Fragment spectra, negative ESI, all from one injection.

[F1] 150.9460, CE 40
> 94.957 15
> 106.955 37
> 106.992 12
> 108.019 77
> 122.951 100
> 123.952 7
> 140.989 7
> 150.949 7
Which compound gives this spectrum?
Likely inorganic or metal-containing ion. Confidence 0.80. The spectrum may be mixed. RT 138 s.

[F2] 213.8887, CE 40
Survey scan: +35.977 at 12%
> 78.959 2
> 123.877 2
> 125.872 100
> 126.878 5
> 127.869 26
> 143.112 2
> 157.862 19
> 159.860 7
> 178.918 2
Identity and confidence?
Likely inorganic or metal-containing ion. Confidence 0.80. RT 138 s.

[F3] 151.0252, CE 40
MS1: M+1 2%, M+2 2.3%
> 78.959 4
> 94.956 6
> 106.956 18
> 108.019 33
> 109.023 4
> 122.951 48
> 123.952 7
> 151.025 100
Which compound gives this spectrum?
Likely inorganic or metal-containing ion. Confidence 0.80. RT 138 s.

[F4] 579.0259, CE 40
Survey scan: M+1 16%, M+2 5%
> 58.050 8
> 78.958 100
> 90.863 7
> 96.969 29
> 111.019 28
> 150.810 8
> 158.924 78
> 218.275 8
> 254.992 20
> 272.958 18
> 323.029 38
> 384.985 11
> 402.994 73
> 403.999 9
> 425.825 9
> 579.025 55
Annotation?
[M-H]- of C15H22N2O18P2; probably Uridine 5'-diphosphoglucuronic acid, O=C(O)C1OC(OP(=O)(O)OP(=O)(O)OCC2OC(n3ccc(=O)[nH]c3=O)C(O)C2O)C(O)C(O)C1O or a near isomer. Confidence 0.89. RT 138 s.
Annotated peaks: 78.958 O3P-; 96.969 H2O4P-; 111.019 C4H3N2O2-; 323.029 C14H12O7P-; 384.985 C14H11O9P2-; 579.025 C15H21N2O18P2- (precursor)
Structure candidates for C15H22N2O18P2 [M-H]-, most likely first: 0.89 Uridine 5'-diphosphoglucuronic acid, O=C(O)C1OC(OP(=O)(O)OP(=O)(O)OCC2OC(n3ccc(=O)[nH]c3=O)C(O)C2O)C(O)C(O)C1O; 0.11 not listed

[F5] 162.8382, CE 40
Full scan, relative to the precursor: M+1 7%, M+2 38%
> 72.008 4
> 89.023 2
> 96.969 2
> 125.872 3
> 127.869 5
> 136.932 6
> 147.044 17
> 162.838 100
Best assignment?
Likely inorganic or metal-containing ion. This scan alone may not settle the call. Confidence 0.78. RT 139 s.

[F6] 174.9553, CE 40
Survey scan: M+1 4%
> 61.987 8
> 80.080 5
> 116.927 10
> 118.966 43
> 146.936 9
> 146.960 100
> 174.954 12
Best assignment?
Probably not a sample metabolite as such: calcium adduct ion, CaC3H3O6-. Confidence 0.89. RT 139 s.

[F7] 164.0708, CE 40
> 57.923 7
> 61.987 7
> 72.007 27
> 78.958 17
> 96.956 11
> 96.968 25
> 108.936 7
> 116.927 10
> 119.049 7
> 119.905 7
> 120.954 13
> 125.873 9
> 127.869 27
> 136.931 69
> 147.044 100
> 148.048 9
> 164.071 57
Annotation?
Ion formula C9H10NO2-; adduct and structure open. This scan alone may not settle the call. The spectrum may be mixed. RT 139 s.

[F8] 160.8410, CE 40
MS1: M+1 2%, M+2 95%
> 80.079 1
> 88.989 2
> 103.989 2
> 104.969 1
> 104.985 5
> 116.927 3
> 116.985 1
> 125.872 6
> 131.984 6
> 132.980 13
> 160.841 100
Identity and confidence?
Likely inorganic or metal-containing ion. Confidence 0.80. RT 139 s.

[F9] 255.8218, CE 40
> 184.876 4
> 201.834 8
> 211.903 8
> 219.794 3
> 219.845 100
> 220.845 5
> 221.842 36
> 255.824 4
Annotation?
Likely inorganic or metal-containing ion. Confidence 0.80. RT 139 s.

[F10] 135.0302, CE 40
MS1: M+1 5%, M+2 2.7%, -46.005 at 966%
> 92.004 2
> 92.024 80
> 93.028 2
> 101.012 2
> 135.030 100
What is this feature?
Ion formula C4H7O5-; adduct and structure open. Possibly formed in the source. RT 140 s.

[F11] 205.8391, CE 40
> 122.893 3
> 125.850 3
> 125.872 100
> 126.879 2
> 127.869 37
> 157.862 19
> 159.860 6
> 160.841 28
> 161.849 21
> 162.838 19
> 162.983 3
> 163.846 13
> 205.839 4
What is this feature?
Likely inorganic or metal-containing ion. Confidence 0.80. RT 140 s.

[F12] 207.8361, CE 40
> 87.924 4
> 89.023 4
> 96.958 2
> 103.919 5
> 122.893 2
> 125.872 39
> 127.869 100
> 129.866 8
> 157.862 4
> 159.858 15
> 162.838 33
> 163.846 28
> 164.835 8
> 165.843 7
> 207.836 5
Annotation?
Likely inorganic or metal-containing ion. Confidence 0.80. RT 140 s.

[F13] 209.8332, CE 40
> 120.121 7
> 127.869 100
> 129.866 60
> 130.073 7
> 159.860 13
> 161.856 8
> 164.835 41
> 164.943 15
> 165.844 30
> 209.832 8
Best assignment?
Likely inorganic or metal-containing ion. Confidence 0.80. RT 140 s.

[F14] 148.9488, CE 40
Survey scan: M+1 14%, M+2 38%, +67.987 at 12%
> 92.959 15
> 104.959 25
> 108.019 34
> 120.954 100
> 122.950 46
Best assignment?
Likely inorganic or metal-containing ion. Confidence 0.80. RT 140 s.

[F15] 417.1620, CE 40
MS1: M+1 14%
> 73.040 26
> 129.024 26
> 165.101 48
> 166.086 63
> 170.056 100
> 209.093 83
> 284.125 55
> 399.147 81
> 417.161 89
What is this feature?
Ion C16H25N4O9-, likely [M-H]- of C16H26N4O9; structure open. This scan alone may not settle the call. Confidence 0.92. RT 140 s.
Annotated peaks: 73.040 C2H5N2O-; 166.086 C9H12NO2-; 170.056 C6H8N3O3-; 209.093 C10H13N2O3-; 417.161 C16H25N4O9- (precursor)

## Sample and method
Organism or sample type: Homo sapiens
Mass spectrometer: Thermo Q Exactive HF-X Orbitrap
Genotype: non-targeting control shRNA
Material: gastric cancer cells
Strain: SNU-668 Erastin-resistant
Method: negative ion mode
This injection: chromatography: Reversed phase; ACQUITY UPLC HSS T3 (100 x 2.1 mm, 1.8 µm)
Dataset: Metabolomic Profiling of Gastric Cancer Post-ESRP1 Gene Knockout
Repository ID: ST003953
